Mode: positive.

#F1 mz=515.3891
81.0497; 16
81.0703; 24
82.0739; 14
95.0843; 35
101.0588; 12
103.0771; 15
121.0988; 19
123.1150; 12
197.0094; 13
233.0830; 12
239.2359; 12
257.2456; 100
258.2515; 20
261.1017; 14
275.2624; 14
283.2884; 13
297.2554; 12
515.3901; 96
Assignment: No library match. No formula scored well. Fragments with one fitting formula: 81.0703 C6H9+. Observed at 8.6 min.

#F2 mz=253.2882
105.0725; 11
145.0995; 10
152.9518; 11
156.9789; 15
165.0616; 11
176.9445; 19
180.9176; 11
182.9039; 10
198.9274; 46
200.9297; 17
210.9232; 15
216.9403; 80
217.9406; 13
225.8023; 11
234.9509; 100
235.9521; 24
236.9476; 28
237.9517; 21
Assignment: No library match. No formula scored well. Observed at 1.7 min.

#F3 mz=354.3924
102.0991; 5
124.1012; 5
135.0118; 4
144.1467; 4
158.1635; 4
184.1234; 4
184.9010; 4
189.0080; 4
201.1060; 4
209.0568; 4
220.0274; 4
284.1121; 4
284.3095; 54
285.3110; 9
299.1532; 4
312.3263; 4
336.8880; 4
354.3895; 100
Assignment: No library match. No formula scored well. Observed at 9.8 min.

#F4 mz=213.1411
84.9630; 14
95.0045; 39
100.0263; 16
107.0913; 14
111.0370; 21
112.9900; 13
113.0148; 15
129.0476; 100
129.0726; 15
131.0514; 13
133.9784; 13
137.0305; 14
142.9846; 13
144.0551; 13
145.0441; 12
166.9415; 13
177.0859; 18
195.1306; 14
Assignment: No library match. No formula scored well. Mass differences fit H2O to 195.1306. Observed at 4.0 min.

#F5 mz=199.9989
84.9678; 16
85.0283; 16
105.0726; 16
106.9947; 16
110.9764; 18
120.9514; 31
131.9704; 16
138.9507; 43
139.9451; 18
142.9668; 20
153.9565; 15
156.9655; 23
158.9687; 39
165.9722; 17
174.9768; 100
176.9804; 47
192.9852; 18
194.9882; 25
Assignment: Reads as inorganic or metal-containing ion. Observed at 3.6 min.

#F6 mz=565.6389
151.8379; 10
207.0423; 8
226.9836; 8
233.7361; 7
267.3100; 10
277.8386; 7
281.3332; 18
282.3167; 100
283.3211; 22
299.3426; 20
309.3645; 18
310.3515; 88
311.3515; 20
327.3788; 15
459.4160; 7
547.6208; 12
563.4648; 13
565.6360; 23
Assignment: Ion formula probably C38H81N2+. Observed at 11.0 min.

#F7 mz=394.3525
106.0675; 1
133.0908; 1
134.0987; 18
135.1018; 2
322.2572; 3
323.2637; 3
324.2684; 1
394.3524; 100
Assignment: Ion formula probably C21H48NO5+. This spectrum alone may not be enough to confirm it. Observed at 10.1 min.

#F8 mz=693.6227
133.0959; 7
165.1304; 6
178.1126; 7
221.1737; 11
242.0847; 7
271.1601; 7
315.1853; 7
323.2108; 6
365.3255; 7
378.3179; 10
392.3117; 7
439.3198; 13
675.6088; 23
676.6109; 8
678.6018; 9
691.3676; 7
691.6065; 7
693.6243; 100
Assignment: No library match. No formula scored well. Mass differences fit H2O to 675.6088. Observed at 9.4 min.

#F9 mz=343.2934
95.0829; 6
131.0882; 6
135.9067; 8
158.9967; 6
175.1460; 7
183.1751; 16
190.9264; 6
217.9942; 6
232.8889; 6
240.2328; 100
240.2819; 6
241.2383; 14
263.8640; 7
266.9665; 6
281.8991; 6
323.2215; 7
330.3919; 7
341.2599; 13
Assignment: Ion formula probably C19H39N2O3+. This scan alone may not settle the call. Observed at 5.3 min.
Peak assignments: 183.1751 C12H23O+ | 240.2328 C15H30NO+

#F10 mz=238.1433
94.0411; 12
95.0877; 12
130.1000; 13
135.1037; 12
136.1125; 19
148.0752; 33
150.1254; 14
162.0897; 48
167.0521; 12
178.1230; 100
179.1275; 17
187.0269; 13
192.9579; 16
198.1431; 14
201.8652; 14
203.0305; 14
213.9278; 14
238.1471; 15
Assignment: Ion formula probably C13H20NO3+. Much of the strong signal is not assigned to this ion. Observed at 5.1 min.

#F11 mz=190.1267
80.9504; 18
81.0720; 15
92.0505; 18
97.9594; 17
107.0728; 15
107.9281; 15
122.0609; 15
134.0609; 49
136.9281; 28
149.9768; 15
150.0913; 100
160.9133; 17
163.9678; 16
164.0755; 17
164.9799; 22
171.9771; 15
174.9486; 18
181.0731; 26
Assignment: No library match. No formula scored well. Observed at 2.5 min.

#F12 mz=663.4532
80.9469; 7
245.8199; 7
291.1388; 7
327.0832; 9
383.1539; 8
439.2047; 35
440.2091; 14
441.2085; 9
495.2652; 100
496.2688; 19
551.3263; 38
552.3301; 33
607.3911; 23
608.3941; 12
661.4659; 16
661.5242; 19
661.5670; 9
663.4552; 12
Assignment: Likely Tris(2,4-di-tert-butylphenyl)phosphate, CC(C)(C)c1ccc(OP(=O)(Oc2ccc(C(C)(C)C)cc2C(C)(C)C)Oc2ccc(C(C)(C)C)cc2C(C)(C)C)c(C(C)(C)C)c1 (C42H63O4P, [M+H]+). Class: Organic phosphoric acids and derivatives. Observed at 10.0 min.
Peak assignments: 439.2047 C26H32O4P+ | 495.2652 C30H40O4P+ | 551.3263 C34H48O4P+ | 607.3911 C38H56O4P+ | 663.4552 C42H64O4P+ precursor
Chance of each structure for C42H63O4P [M+H]+: Tris(2,4-di-tert-butylphenyl)phosphate, CC(C)(C)c1ccc(OP(=O)(Oc2ccc(C(C)(C)C)cc2C(C)(C)C)Oc2ccc(C(C)(C)C)cc2C(C)(C)C)c(C(C)(C)C)c1, p=78% | something else, p=22%

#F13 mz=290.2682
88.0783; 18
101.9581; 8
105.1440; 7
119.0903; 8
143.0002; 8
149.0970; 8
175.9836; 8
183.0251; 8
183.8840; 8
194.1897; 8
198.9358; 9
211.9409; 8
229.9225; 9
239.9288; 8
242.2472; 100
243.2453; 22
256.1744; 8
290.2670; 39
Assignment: Ion formula probably C16H36NO3+. Observed at 5.4 min.
Peak assignments: 194.1897 C13H24N+ | 242.2472 C15H32NO+ | 290.2670 C16H36NO3+ precursor

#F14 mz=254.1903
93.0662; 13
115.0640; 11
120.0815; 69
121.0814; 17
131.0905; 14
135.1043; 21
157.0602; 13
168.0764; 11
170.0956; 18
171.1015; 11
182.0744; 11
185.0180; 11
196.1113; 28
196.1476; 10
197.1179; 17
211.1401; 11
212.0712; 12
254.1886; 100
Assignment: Ion formula probably C18H24N+. Observed at 8.1 min.

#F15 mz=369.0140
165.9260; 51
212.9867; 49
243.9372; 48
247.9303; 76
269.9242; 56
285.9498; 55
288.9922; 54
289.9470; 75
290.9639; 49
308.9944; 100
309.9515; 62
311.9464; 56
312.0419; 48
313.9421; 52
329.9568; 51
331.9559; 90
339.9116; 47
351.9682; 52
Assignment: Reads as inorganic or metal-containing ion. Observed at 4.0 min.

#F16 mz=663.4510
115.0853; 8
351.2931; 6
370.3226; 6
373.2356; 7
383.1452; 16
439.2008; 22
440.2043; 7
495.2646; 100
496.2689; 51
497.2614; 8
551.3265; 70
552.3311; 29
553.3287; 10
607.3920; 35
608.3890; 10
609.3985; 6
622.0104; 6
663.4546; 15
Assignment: Likely Tris(2,4-di-tert-butylphenyl)phosphate, CC(C)(C)c1ccc(OP(=O)(Oc2ccc(C(C)(C)C)cc2C(C)(C)C)Oc2ccc(C(C)(C)C)cc2C(C)(C)C)c(C(C)(C)C)c1 (C42H63O4P, [M+H]+). Observed at 8.0 min.
Peak assignments: 439.2008 C26H32O4P+ | 495.2646 C30H40O4P+ | 551.3265 C34H48O4P+ | 607.3920 C38H56O4P+ | 663.4546 C42H64O4P+ precursor
Chance of each structure for C42H63O4P [M+H]+: Tris(2,4-di-tert-butylphenyl)phosphate, CC(C)(C)c1ccc(OP(=O)(Oc2ccc(C(C)(C)C)cc2C(C)(C)C)Oc2ccc(C(C)(C)C)cc2C(C)(C)C)c(C(C)(C)C)c1, p=81% | something else, p=19%

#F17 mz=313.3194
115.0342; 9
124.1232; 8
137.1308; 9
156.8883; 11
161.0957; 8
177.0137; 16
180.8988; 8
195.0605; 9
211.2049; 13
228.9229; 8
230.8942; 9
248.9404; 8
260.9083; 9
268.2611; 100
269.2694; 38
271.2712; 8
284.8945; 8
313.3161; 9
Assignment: Ion formula probably C19H41N2O+. This scan alone may not settle the call. Observed at 6.0 min.

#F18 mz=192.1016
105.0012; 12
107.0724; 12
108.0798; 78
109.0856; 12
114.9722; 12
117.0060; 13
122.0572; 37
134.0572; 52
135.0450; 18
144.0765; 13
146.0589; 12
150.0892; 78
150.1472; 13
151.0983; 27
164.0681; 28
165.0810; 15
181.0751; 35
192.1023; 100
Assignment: Ion formula C11H14NO2+; adduct and structure open. Much of the strong signal is not assigned to this ion. Observed at 2.6 min.

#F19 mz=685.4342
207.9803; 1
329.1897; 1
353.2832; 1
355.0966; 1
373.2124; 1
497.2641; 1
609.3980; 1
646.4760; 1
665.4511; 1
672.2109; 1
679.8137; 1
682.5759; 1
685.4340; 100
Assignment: Ion formula probably C42H63NaO4P+. This ion alone may not settle the call. Observed at 8.4 min.

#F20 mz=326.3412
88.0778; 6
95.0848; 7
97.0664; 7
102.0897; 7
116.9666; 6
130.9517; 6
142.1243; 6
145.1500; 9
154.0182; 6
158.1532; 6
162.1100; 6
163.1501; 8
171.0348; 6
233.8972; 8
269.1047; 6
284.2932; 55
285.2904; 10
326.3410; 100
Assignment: Ion formula probably C21H44NO+. Observed at 9.4 min.

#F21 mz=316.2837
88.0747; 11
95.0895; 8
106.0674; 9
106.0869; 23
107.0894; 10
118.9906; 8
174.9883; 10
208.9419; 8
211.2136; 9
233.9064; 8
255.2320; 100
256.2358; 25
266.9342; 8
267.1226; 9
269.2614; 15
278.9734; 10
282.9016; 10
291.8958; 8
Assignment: Ion formula probably C18H38NO3+. Observed at 6.2 min.
Peak assignments: 88.0747 C4H10NO+ | 106.0869 C4H12NO2+ | 255.2320 C16H31O2+

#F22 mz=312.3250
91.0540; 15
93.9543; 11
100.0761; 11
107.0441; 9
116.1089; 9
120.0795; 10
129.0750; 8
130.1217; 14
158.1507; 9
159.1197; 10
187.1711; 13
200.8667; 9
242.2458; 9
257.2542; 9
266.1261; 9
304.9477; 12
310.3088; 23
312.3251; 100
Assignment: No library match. Tentative formulas, best first: C20H42NO+ (24% of fragment height). Fragments with one fitting formula: 100.0761 C5H10NO+, 91.0540 C7H7+. Observed at 9.2 min.

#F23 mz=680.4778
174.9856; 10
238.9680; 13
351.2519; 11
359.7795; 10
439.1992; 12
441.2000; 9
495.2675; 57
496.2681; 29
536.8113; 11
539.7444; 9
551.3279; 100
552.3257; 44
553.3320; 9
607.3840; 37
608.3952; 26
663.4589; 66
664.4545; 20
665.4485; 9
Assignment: Ion formula probably C42H67NO4P+. Observed at 8.2 min.
Peak assignments: 495.2675 C30H40O4P+ | 551.3279 C34H48O4P+ | 552.3257 C33H47NO4P+ | 608.3952 C38H57O4P+•

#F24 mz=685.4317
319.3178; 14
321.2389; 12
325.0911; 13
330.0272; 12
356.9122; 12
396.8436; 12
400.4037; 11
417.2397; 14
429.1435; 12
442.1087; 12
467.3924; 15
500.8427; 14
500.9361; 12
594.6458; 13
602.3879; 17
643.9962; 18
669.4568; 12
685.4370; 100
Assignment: Ion formula probably C42H63NaO4P+. This ion alone may not settle the call. Much of the strong signal is not assigned to this ion. Observed at 7.6 min.

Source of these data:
Acquired on: maXis
Study design: Bacterial isolates from the International Space Station were extracted with 50% methanol and profiled by C18 LC-MS/MS in positive mode. The study pairs metabolomic data with metagenomes of each isolate. Runs include isolate samples, solvent and resuspension buffer blanks.
Method: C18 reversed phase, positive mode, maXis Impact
Run type: blank
Data set: Metabolome vs Metagenome Project
